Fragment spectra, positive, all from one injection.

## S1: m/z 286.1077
85.068 11
108.046 11
109.102 15
115.980 10
118.979 12
142.072 12
159.090 17
180.082 11 C13H10N+
184.112 100 C13H14N+
186.152 9
188.094 10
198.012 11
212.081 14
212.114 21
213.111 17
214.100 14
239.884 13
241.100 12
256.092 14
267.191 10
268.098 93 C16H14NO3+
268.202 5
269.099 17
286.111 13 C16H16NO4+ (precursor)
Interpretation: Tentatively Coumarin 343, O=C(O)c1cc2cc3c4c(c2oc1=O)CCCN4CCC3 (C16H15NO4, [M+H]+). (p = 0.52). Elutes at 3.2 min.
Chance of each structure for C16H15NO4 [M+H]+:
Coumarin 343, O=C(O)c1cc2cc3c4c(c2oc1=O)CCCN4CCC3: 0.52
other: 0.48

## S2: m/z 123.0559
78.033 7 C5H4N+
79.040 2
80.008 3
80.050 66 C5H6N+
80.090 1
95.058 2
96.043 22 C5H6NO+
106.027 5
107.033 2
123.056 100 C6H7N2O+ (precursor)
Interpretation: [M+H]+ of C6H6N2O, probably Nicotinamide, NC(=O)c1cccnc1. Likely class: Pyridines and derivatives. (p = 0.89). Elutes at 3.4 min.
Chance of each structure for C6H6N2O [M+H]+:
Nicotinamide, NC(=O)c1cccnc1: 0.89
other: 0.11

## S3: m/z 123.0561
78.034 10 C5H4N+
80.049 81 C5H6N+
96.045 17 C5H6NO+
106.030 5 C6H4NO+
121.040 2
123.056 100 C6H7N2O+ (precursor)
Interpretation: [M+H]+ of C6H6N2O, probably Nicotinamide, NC(=O)c1cccnc1. Likely class: Pyridines and derivatives. (p = 0.90). Elutes at 3.2 min.
Chance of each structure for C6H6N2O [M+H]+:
Nicotinamide, NC(=O)c1cccnc1: 0.90
other: 0.10

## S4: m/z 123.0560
78.035 10 C5H4N+
79.044 4
80.050 78 C5H6N+
81.069 1
83.061 1
90.950 2
96.044 15 C5H6NO+
97.941 1
99.947 2
105.044 2
106.029 6 C6H4NO+
123.056 100 C6H7N2O+ (precursor)
Interpretation: [M+H]+ of C6H6N2O, probably Nicotinamide, NC(=O)c1cccnc1. Likely class: Pyridines and derivatives. This scan alone may not settle the call. (p = 0.78). Elutes at 3.3 min.
Chance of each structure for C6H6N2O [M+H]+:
Nicotinamide, NC(=O)c1cccnc1: 0.78
other: 0.22

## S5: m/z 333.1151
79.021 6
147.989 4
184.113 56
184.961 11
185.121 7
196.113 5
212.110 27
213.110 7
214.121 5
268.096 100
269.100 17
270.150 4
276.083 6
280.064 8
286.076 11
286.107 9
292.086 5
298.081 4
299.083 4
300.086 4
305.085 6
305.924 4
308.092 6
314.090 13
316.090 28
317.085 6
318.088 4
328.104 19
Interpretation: Likely metal adduct ion. (p = 0.62). Elutes at 3.3 min.

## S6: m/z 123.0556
78.033 8 C5H4N+
80.049 60 C5H6N+
81.045 2
96.044 20 C5H6NO+
100.937 3
105.044 1
106.030 2
123.056 100 C6H7N2O+ (precursor)
Interpretation: [M+H]+ of C6H6N2O, probably Nicotinamide, NC(=O)c1cccnc1. Likely class: Pyridines and derivatives. (p = 0.90). Elutes at 3.4 min.
Chance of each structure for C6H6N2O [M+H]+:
Nicotinamide, NC(=O)c1cccnc1: 0.90
other: 0.10

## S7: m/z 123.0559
78.033 9 C5H4N+
79.027 2
79.043 3
80.049 83 C5H6N+
95.061 5 C5H7N2+
96.045 18 C5H6NO+
104.058 2
105.042 2
106.027 6
107.059 1
123.056 100 C6H7N2O+ (precursor)
Interpretation: [M+H]+ of C6H6N2O, probably Nicotinamide, NC(=O)c1cccnc1. Likely class: Pyridines and derivatives. (p = 0.90). Elutes at 3.2 min.
Chance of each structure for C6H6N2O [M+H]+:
Nicotinamide, NC(=O)c1cccnc1: 0.90
other: 0.10

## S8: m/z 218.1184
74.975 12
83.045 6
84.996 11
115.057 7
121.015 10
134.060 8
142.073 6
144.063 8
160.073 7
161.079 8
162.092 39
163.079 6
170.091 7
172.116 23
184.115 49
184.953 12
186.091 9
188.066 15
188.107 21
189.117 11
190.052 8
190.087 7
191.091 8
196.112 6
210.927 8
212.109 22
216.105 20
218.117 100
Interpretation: Ion formula probably C13H16NO2+. Elutes at 3.3 min.

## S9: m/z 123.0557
78.033 5 C5H4N+
79.039 3
80.049 96 C5H6N+
81.053 2
95.060 3
96.044 27 C5H6NO+
106.029 2
111.020 3
123.056 100 C6H7N2O+ (precursor)
Interpretation: [M+H]+ of C6H6N2O, probably Nicotinamide, NC(=O)c1cccnc1. Likely class: Pyridines and derivatives. (p = 0.90). Elutes at 3.3 min.
Chance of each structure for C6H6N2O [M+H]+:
Nicotinamide, NC(=O)c1cccnc1: 0.90
other: 0.10

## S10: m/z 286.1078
92.050 4
108.045 8 C6H6NO+
111.117 7
126.975 6
140.984 12
143.088 11
184.112 76 C13H14N+
185.112 11
212.063 17
212.104 54
213.110 20
251.910 6
268.061 7
268.097 100 C16H14NO3+
286.104 16
Interpretation: [M+H]+ of C16H15NO4, probably Coumarin 343, O=C(O)c1cc2cc3c4c(c2oc1=O)CCCN4CCC3. Likely class: Coumarins and derivatives. (p = 0.79). Elutes at 3.2 min.
Chance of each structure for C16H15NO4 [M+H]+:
Coumarin 343, O=C(O)c1cc2cc3c4c(c2oc1=O)CCCN4CCC3: 0.79
other: 0.21

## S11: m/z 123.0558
78.033 8 C5H4N+
79.887 2
80.049 60 C5H6N+
88.996 1
96.046 16 C5H6NO+
98.050 2
99.950 1
105.044 3 C6H5N2+
106.031 3
107.085 2
123.056 100 C6H7N2O+ (precursor)
Interpretation: [M+H]+ of C6H6N2O, probably Nicotinamide, NC(=O)c1cccnc1. Likely class: Pyridines and derivatives. (p = 0.89). Elutes at 3.1 min.
Chance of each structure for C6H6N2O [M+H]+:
Nicotinamide, NC(=O)c1cccnc1: 0.89
other: 0.11

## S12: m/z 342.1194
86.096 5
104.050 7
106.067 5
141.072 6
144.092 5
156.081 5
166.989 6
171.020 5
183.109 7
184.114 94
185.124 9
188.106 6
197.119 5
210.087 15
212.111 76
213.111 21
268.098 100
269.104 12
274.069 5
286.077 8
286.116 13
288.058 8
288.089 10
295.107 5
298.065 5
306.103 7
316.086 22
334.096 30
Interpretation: Ranked ion formulas (unconfirmed): C12H24NO8S+, score 0.11. Fragments with one fitting formula: 104.050 C7H6N+. Elutes at 3.2 min.

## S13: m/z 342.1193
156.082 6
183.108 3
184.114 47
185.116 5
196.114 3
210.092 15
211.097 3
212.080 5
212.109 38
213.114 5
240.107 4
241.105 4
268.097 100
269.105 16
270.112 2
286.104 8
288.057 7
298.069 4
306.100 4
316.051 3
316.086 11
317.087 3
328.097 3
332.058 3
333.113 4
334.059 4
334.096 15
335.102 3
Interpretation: Ranked ion formulas (unconfirmed): C15H20NO8+, score 0.40; C16H24NO3S2+, score 0.28. Fragments with one fitting formula: 156.082 C11H10N+. Elutes at 3.2 min.

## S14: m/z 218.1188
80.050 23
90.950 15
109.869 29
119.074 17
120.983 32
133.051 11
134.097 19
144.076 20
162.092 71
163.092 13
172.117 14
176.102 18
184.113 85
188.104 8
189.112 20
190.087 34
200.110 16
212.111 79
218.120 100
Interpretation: Mass differences fit C2H4 to 190.087. Fragments with one fitting formula: 134.097 C9H12N+, 80.050 C5H6N+. Elutes at 3.3 min.

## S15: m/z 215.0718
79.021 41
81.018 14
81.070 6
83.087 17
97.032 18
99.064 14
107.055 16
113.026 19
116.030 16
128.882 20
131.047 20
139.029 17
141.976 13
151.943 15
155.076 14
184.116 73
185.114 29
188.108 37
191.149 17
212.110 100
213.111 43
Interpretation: Fragments with one fitting formula: 81.070 C6H9+. Elutes at 3.2 min.

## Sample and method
MS platform: maXis
Run type: blank
Title: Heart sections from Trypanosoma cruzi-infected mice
